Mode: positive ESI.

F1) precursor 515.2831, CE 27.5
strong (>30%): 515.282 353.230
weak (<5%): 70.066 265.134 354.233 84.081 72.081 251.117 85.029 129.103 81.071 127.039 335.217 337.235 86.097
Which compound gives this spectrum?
Best ion formula, uncertain: C24H44NaO10+.
Peak assignments: 353.230 = C18H34NaO5+; 515.282 = precursor

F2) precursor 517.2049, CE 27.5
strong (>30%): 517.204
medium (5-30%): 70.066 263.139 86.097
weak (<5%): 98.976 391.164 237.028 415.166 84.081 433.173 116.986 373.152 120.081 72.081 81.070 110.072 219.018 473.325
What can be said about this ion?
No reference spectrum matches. No formula scored well. Low-mass fragments fit 120.081 C8H10N+, 110.072 C5H8N3+, 86.097 C5H12N+, 84.081 C5H10N+, 81.070 C6H9+, 72.081 C4H10N+. Possible markers: 86.097 (leucine or isoleucine immonium).

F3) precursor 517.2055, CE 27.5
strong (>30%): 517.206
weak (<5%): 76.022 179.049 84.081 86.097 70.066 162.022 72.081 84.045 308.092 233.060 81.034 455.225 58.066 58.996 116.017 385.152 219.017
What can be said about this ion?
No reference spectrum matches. No formula scored well. Low-mass fragments fit 86.097 C5H12N+, 84.081 C5H10N+, 84.045 C4H6NO+, 81.034 C5H5O+, 72.081 C4H10N+. Possible markers: 86.097 (leucine or isoleucine immonium), 84.081 (lysine or pipecolate immonium), 84.045 (glutamate or glutamine fragment).
